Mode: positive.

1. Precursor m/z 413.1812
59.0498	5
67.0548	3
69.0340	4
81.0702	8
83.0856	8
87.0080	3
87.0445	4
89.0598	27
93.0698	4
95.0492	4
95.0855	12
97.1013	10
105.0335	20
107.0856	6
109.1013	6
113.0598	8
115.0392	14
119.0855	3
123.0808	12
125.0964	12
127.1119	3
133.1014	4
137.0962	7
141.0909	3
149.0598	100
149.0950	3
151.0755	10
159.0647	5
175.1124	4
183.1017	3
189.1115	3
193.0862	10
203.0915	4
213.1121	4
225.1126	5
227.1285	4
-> C20H29O9+; most likely C20H28O9 as [M+H]+. No structure assigned. Eluted at 3.9 min.
Fragment ions: 225.1126 C12H17O4+ | 203.0915 C9H15O5+ | 193.0862 C11H13O3+ | 175.1124 C12H15O+ | 159.0647 C7H11O4+ | 151.0755 C9H11O2+ | 149.0598 C9H9O2+ | 137.0962 C9H13O+ | 125.0964 C8H13O+ | 123.0808 C8H11O+ | 115.0392 C5H7O3+ | 113.0598 C6H9O2+ | 109.1013 C8H13+ | 107.0856 C8H11+ | 105.0335 C7H5O+ | 97.1013 C7H13+ | 95.0855 C7H11+ | 95.0492 C6H7O+ | 89.0598 C4H9O2+ | 87.0445 C4H7O2+ | 83.0856 C6H11+ | 81.0702 C6H9+ | 59.0498 C3H7O+

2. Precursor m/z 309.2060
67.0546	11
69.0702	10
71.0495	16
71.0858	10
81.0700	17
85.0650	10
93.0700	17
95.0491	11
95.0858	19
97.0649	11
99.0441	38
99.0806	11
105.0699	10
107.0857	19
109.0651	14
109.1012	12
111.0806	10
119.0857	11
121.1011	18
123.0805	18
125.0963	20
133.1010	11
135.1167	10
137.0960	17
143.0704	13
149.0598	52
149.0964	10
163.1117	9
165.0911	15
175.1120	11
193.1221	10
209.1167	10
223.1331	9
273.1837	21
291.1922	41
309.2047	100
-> Ion formula probably C18H29O4+. Eluted at 3.9 min.
Fragment ions: 309.2047 C18H29O4+ precursor | 223.1331 C13H19O3+ loss of C5H10O | 209.1167 C12H17O3+ | 193.1221 C12H17O2+ | 175.1120 C12H15O+ | 165.0911 C10H13O2+ | 163.1117 C11H15O+ | 149.0964 C10H13O+ | 149.0598 C9H9O2+ | 143.0704 C7H11O3+ | 137.0960 C9H13O+ | 135.1167 C10H15+ | 133.1010 C10H13+ | 125.0963 C8H13O+ | 123.0805 C8H11O+ | 121.1011 C9H13+ | 119.0857 C9H11+ | 111.0806 C7H11O+ | 109.1012 C8H13+ | 109.0651 C7H9O+ | 107.0857 C8H11+ | 105.0699 C8H9+ | 99.0806 C6H11O+ | 99.0441 C5H7O2+ | 97.0649 C6H9O+ | 95.0858 C7H11+ | 95.0491 C6H7O+ | 93.0700 C7H9+ | 85.0650 C5H9O+ | 81.0700 C6H9+ | 71.0858 C5H11+ | 71.0495 C4H7O+ | 69.0702 C5H9+ | 67.0546 C5H7+

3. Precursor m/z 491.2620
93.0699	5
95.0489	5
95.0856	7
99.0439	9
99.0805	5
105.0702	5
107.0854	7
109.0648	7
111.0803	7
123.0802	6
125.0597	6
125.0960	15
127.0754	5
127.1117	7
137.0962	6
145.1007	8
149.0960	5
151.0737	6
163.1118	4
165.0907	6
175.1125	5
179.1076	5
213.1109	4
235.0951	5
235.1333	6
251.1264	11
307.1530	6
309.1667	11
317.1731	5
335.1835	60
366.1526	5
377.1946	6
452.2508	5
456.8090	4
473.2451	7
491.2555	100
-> Tentative formulas, best first: C25H40NaO8+ (score 0.20, explains 88%). Small ions: 163.1118 C11H15O+, 149.0960 C10H13O+, 145.1007 C11H13+, 137.0962 C9H13O+, 127.1117 C8H15O+, 127.0754 C7H11O2+, 125.0960 C8H13O+, 125.0597 C7H9O2+, 123.0802 C8H11O+, 111.0803 C7H11O+, 109.0648 C7H9O+, 107.0854 C8H11+, 105.0702 C8H9+, 99.0805 C6H11O+, 99.0439 C5H7O2+, 95.0856 C7H11+, 95.0489 C6H7O+, 93.0699 C7H9+. Eluted at 3.9 min.

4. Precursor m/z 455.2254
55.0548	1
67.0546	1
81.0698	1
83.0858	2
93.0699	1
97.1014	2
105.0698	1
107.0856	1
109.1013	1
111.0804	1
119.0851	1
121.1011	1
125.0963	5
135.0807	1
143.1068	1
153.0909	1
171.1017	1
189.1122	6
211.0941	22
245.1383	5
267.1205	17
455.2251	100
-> Ion formula probably C21H36NaO9+. Eluted at 3.9 min.
Fragment ions: 455.2251 C21H36NaO9+ precursor | 267.1205 C12H20NaO5+ | 245.1383 C12H21O5+ | 211.0941 C9H16NaO4+ | 189.1122 C9H17O4+ | 171.1017 C9H15O3+ | 125.0963 C8H13O+ | 107.0856 C8H11+ | 97.1014 C7H13+ | 83.0858 C6H11+

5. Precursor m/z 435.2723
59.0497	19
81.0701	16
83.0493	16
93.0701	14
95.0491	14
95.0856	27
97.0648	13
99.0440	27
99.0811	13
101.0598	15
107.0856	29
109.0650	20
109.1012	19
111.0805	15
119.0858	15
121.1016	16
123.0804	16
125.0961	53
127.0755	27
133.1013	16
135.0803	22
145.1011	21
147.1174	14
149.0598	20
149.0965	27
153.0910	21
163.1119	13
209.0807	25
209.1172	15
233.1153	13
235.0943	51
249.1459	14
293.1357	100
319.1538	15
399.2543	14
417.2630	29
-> Tentative formulas, best first: C23H40NaO6+ (score 0.41, explains 95%). Losses from the precursor: H2O to 417.2630. Small ions: 163.1119 C11H15O+, 149.0965 C10H13O+, 147.1174 C11H15+, 145.1011 C11H13+, 135.0803 C9H11O+, 133.1013 C10H13+, 127.0755 C7H11O2+, 125.0961 C8H13O+, 123.0804 C8H11O+, 121.1016 C9H13+, 119.0858 C9H11+, 111.0805 C7H11O+, 109.1012 C8H13+, 109.0650 C7H9O+, 107.0856 C8H11+, 101.0598 C5H9O2+, 99.0440 C5H7O2+, 97.0648 C6H9O+, 95.0856 C7H11+, 95.0491 C6H7O+, 93.0701 C7H9+, 83.0493 C5H7O+, 81.0701 C6H9+, 59.0497 C3H7O+. Eluted at 3.9 min.

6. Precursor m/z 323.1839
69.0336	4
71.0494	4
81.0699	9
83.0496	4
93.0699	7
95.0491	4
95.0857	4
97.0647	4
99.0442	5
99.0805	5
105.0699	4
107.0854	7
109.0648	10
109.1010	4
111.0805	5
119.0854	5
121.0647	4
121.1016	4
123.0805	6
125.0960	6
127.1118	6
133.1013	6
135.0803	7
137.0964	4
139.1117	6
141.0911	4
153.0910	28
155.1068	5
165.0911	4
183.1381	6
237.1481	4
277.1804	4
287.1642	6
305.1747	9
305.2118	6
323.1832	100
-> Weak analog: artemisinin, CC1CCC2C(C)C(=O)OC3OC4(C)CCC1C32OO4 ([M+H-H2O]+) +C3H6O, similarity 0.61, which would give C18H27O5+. Losses from the precursor: H2O to 305.1747. Small ions: 155.1068 C9H15O2+, 141.0911 C8H13O2+, 139.1117 C9H15O+, 137.0964 C9H13O+, 135.0803 C9H11O+, 133.1013 C10H13+, 127.1118 C8H15O+, 125.0960 C8H13O+, 123.0805 C8H11O+, 121.1016 C9H13+, 121.0647 C8H9O+, 119.0854 C9H11+, 111.0805 C7H11O+, 109.1010 C8H13+, 109.0648 C7H9O+, 107.0854 C8H11+, 105.0699 C8H9+, 99.0805 C6H11O+, 99.0442 C5H7O2+, 97.0647 C6H9O+, 95.0857 C7H11+, 95.0491 C6H7O+, 93.0699 C7H9+, 83.0496 C5H7O+, 81.0699 C6H9+, 71.0494 C4H7O+, 69.0336 C4H5O+. Eluted at 4.0 min.

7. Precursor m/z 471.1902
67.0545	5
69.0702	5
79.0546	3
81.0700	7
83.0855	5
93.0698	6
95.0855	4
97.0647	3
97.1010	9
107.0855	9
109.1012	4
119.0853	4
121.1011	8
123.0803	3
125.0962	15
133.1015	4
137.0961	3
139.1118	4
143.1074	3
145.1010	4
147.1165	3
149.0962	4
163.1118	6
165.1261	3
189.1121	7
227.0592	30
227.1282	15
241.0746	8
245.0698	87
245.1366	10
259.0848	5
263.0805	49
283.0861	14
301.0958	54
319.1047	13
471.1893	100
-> Small ions: 163.1118 C11H15O+, 125.0962 C8H13O+, 121.1011 C9H13+, 107.0855 C8H11+, 97.1010 C7H13+, 93.0698 C7H9+, 83.0855 C6H11+, 81.0700 C6H9+, 69.0702 C5H9+, 67.0545 C5H7+. Eluted at 4.0 min.

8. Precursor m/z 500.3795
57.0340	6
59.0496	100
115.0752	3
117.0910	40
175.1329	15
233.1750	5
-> Likely PPG (8), CC(O)COC(C)COC(C)COC(C)COC(C)COC(C)COC(C)COC(C)CO (C24H50O9, [M+NH4]+). Likely class: Organooxygen compounds. Eluted at 4.0 min.
Chance of each structure for C24H50O9 [M+NH4]+: PPG (8), CC(O)COC(C)COC(C)COC(C)COC(C)COC(C)COC(C)COC(C)CO: 72% | CC(O)COC(C)COC(C)COC(C)COCC(C)OCC(C)OCC(C)OCC(C)O: 6% | none of these: 22%
Fragment ions: 233.1750 C12H25O4+ | 175.1329 C9H19O3+ | 117.0910 C6H13O2+ | 59.0496 C3H7O+ | 57.0340 C3H5O+

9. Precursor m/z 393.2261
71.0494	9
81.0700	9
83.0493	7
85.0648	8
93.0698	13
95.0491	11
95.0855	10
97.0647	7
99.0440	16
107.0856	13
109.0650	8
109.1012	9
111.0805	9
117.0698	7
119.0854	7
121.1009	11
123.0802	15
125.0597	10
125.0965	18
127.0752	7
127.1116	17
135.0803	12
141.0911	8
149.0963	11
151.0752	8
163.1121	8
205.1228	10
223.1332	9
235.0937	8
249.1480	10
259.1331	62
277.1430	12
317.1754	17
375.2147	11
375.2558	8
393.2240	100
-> Tentative formulas, best first: C22H33O6+ (score 0.84, explains 96%). If C22H33O6+: main product ions: 317.1754 C19H25O4+, 277.1430 C16H21O4+, 259.1331 C16H19O3+, 249.1480 C15H21O3+, 223.1332 C13H19O3+, 205.1228 C13H17O2+, 163.1121 C11H15O+, 151.0752 C9H11O2+, 149.0963 C10H13O+, 141.0911 C8H13O2+, 135.0803 C9H11O+, 127.1116 C8H15O+, 127.0752 C7H11O2+, 125.0965 C8H13O+, 125.0597 C7H9O2+, 123.0802 C8H11O+, 121.1009 C9H13+, 119.0854 C9H11+, 117.0698 C9H9+, 111.0805 C7H11O+, 109.1012 C8H13+, 109.0650 C7H9O+, 107.0856 C8H11+, 99.0440 C5H7O2+, 97.0647 C6H9O+, 95.0855 C7H11+, 95.0491 C6H7O+, 93.0698 C7H9+, 85.0648 C5H9O+, 83.0493 C5H7O+, 81.0700 C6H9+, 71.0494 C4H7O+. Losses from the precursor: H2O to 375.2147. Eluted at 4.0 min.

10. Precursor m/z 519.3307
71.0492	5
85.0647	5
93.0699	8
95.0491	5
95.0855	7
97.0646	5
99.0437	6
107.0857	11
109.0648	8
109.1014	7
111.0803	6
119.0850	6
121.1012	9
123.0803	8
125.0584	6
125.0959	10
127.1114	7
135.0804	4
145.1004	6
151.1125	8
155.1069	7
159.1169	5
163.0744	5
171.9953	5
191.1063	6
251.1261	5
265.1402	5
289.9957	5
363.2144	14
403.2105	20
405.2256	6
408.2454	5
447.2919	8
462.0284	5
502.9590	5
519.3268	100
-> Small ions: 159.1169 C12H15+, 155.1069 C9H15O2+, 135.0804 C9H11O+, 127.1114 C8H15O+, 125.0959 C8H13O+, 123.0803 C8H11O+, 121.1012 C9H13+, 119.0850 C9H11+, 111.0803 C7H11O+, 109.1014 C8H13+, 109.0648 C7H9O+, 107.0857 C8H11+, 99.0437 C5H7O2+, 97.0646 C6H9O+, 95.0855 C7H11+, 95.0491 C6H7O+, 93.0699 C7H9+, 85.0647 C5H9O+, 71.0492 C4H7O+. Eluted at 4.0 min.

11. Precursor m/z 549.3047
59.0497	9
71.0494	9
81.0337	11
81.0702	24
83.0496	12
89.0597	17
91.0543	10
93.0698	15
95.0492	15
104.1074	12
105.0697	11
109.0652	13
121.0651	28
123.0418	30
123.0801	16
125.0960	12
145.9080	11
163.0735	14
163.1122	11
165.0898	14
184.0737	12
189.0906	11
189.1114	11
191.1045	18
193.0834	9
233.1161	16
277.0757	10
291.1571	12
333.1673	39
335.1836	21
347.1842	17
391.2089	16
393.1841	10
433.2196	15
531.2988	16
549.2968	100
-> Small ions: 163.1122 C11H15O+, 125.0960 C8H13O+, 123.0801 C8H11O+, 121.0651 C8H9O+, 109.0652 C7H9O+, 105.0697 C8H9+, 104.1074 C5H14NO+, 95.0492 C6H7O+, 93.0698 C7H9+, 91.0543 C7H7+, 89.0597 C4H9O2+, 83.0496 C5H7O+, 81.0702 C6H9+, 81.0337 C5H5O+, 71.0494 C4H7O+, 59.0497 C3H7O+. Often a marker: 104.1074 (choline), 91.0543 (benzyl or tropylium), 89.0597 (polyethylene glycol unit); isomers are possible. Eluted at 4.0 min.

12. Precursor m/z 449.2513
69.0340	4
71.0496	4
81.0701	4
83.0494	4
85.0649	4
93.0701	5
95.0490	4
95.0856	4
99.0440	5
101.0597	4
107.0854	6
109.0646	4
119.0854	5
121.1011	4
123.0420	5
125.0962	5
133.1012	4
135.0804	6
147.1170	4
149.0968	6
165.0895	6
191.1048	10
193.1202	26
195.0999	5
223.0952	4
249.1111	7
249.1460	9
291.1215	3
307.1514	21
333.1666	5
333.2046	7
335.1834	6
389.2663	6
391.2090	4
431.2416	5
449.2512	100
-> C23H38NaO7+; most likely C23H38O7 as [M+Na]+. No structure assigned. A better scan would help confirm this. Eluted at 4.0 min.
Fragment ions: 449.2512 C23H38NaO7+ precursor | 431.2416 C23H36NaO6+ loss of H2O | 391.2090 C20H32NaO6+ loss of C3H6O | 335.1834 C17H28NaO5+ | 333.2046 C18H30NaO4+ | 333.1666 C17H26NaO5+ | 307.1514 C15H24NaO5+ | 291.1215 C14H20NaO5+ | 249.1460 C13H22NaO3+ | 223.0952 C10H16NaO4+ | 195.0999 C9H16NaO3+ | 193.1202 C10H18NaO2+ | 191.1048 C10H16NaO2+ | 165.0895 C8H14NaO2+ | 149.0968 C10H13O+ | 147.1170 C11H15+ | 135.0804 C9H11O+ | 133.1012 C10H13+ | 125.0962 C8H13O+ | 123.0420 C5H8NaO2+ | 121.1011 C9H13+ | 119.0854 C9H11+ | 109.0646 C7H9O+ | 107.0854 C8H11+ | 101.0597 C5H9O2+ | 99.0440 C5H7O2+ | 95.0856 C7H11+ | 95.0490 C6H7O+ | 93.0701 C7H9+ | 85.0649 C5H9O+ | 83.0494 C5H7O+ | 81.0701 C6H9+ | 71.0496 C4H7O+ | 69.0340 C4H5O+

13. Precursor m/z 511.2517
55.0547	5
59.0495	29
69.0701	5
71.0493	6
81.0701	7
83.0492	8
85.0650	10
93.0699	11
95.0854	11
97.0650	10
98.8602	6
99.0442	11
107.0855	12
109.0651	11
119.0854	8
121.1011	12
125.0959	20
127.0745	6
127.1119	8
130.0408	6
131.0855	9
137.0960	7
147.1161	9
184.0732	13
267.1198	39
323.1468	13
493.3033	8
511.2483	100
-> Tentative formulas, best first: C24H40NaO10+ (score 0.29, explains 92%). Small ions: 137.0960 C9H13O+, 131.0855 C10H11+, 127.1119 C8H15O+, 125.0959 C8H13O+, 121.1011 C9H13+, 119.0854 C9H11+, 109.0651 C7H9O+, 107.0855 C8H11+, 99.0442 C5H7O2+, 97.0650 C6H9O+, 95.0854 C7H11+, 93.0699 C7H9+, 85.0650 C5H9O+, 83.0492 C5H7O+, 81.0701 C6H9+, 71.0493 C4H7O+, 69.0701 C5H9+, 59.0495 C3H7O+, 55.0547 C4H7+. Eluted at 4.0 min.

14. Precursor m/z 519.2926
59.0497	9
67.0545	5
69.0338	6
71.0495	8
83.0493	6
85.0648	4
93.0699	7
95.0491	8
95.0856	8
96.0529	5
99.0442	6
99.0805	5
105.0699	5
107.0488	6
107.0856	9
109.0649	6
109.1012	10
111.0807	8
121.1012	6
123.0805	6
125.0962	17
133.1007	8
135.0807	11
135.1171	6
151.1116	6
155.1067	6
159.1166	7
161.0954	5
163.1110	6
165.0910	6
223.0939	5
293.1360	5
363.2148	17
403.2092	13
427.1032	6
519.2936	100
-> C27H44NaO8+; most likely C27H44O8 as [M+Na]+. No structure assigned. A better scan would help confirm this. Eluted at 4.0 min.
Chance of each structure for C27H44O8 [M+Na]+: muristerone a, CC(C)CCC(O)C(C)(O)C1CCC2(O)C3=CC(=O)C4(O)CC(O)C(O)CC4(C)C3C(O)CC12C: 5% | CC(C)(O)CCC(O)C(C)(O)C1CCC2(O)C3=CC(=O)C4(O)CC(O)C(O)CC4(C)C3CCC12C: 4% | Turkesterone, CC(C)(O)CCC(O)C(C)(O)C1CCC2(O)C3=CC(=O)C4CC(O)C(O)CC4(C)C3C(O)CC12C: 4% | none of these: 87%
Fragment ions: 519.2936 C27H44NaO8+ precursor | 403.2092 C21H32NaO6+ | 363.2148 C19H32NaO5+ | 293.1360 C14H22NaO5+ | 223.0939 C10H16NaO4+ | 165.0910 C10H13O2+ | 163.1110 C11H15O+ | 161.0954 C11H13O+ | 159.1166 C12H15+ | 155.1067 C9H15O2+ | 151.1116 C10H15O+ | 135.1171 C10H15+ | 135.0807 C9H11O+ | 133.1007 C10H13+ | 125.0962 C8H13O+ | 123.0805 C8H11O+ | 121.1012 C9H13+ | 111.0807 C7H11O+ | 109.1012 C8H13+ | 109.0649 C7H9O+ | 107.0856 C8H11+ | 107.0488 C7H7O+ | 105.0699 C8H9+ | 99.0805 C6H11O+ | 99.0442 C5H7O2+ | 95.0856 C7H11+ | 95.0491 C6H7O+ | 93.0699 C7H9+ | 85.0648 C5H9O+ | 83.0493 C5H7O+ | 71.0495 C4H7O+ | 69.0338 C4H5O+ | 67.0545 C5H7+ | 59.0497 C3H7O+

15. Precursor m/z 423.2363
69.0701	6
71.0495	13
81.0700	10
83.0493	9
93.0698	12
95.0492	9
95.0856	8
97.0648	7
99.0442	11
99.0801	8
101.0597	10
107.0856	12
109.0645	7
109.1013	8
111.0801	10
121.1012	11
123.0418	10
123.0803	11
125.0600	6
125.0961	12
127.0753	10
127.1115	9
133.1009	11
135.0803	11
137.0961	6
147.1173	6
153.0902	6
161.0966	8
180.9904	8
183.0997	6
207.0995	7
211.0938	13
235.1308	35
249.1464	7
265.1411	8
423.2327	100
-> Tentative formulas, best first: C21H36NaO7+ (score 0.10, explains 100%). Small ions: 147.1173 C11H15+, 137.0961 C9H13O+, 135.0803 C9H11O+, 133.1009 C10H13+, 127.1115 C8H15O+, 127.0753 C7H11O2+, 125.0961 C8H13O+, 125.0600 C7H9O2+, 123.0803 C8H11O+, 121.1012 C9H13+, 111.0801 C7H11O+, 109.1013 C8H13+, 109.0645 C7H9O+, 107.0856 C8H11+, 101.0597 C5H9O2+, 99.0801 C6H11O+, 99.0442 C5H7O2+, 97.0648 C6H9O+, 95.0856 C7H11+, 95.0492 C6H7O+, 93.0698 C7H9+, 83.0493 C5H7O+, 81.0700 C6H9+, 71.0495 C4H7O+, 69.0701 C5H9+. Eluted at 4.0 min.

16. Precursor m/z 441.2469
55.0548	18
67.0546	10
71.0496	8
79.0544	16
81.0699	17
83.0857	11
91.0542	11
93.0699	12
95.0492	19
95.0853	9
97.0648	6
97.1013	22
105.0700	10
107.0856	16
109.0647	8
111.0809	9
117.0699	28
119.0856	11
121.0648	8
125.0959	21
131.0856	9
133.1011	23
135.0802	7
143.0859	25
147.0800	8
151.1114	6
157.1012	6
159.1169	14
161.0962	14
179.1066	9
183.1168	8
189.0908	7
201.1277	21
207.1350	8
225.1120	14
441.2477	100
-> Ion formula probably C21H38NaO8+. Another ion of the same compound would help confirm this. Eluted at 4.0 min.
Fragment ions: 441.2477 C21H38NaO8+ precursor | 225.1120 C12H17O4+ | 207.1350 C11H20NaO2+ | 201.1277 C14H17O+ | 189.0908 C12H13O2+ | 183.1168 C14H15+ | 179.1066 C11H15O2+ | 161.0962 C11H13O+ | 159.1169 C12H15+ | 157.1012 C12H13+ | 151.1114 C10H15O+ | 147.0800 C10H11O+ | 143.0859 C11H11+ | 135.0802 C9H11O+ | 133.1011 C10H13+ | 131.0856 C10H11+ | 125.0959 C8H13O+ | 121.0648 C8H9O+ | 119.0856 C9H11+ | 117.0699 C9H9+ | 111.0809 C7H11O+ | 109.0647 C7H9O+ | 107.0856 C8H11+ | 105.0700 C8H9+ | 97.1013 C7H13+ | 97.0648 C6H9O+ | 95.0853 C7H11+ | 95.0492 C6H7O+ | 93.0699 C7H9+ | 91.0542 C7H7+ | 83.0857 C6H11+ | 81.0699 C6H9+ | 79.0544 C6H7+ | 71.0496 C4H7O+ | 67.0546 C5H7+ | 55.0548 C4H7+

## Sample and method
Species: Homo sapiens
Instrument: Q Exactive
Study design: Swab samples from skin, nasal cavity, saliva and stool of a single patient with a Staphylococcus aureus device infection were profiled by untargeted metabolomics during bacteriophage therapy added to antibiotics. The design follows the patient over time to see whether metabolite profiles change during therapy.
This injection: treatment: bacteriophage therapy with antibiotics; method: C18 reverse phase, positive ESI, Q Exactive; material: saliva swab; clinical group: Staphylococcus aureus device infection; extract: methanol-water (4:1); time: day 23
Title: Bacteriophage
Tags: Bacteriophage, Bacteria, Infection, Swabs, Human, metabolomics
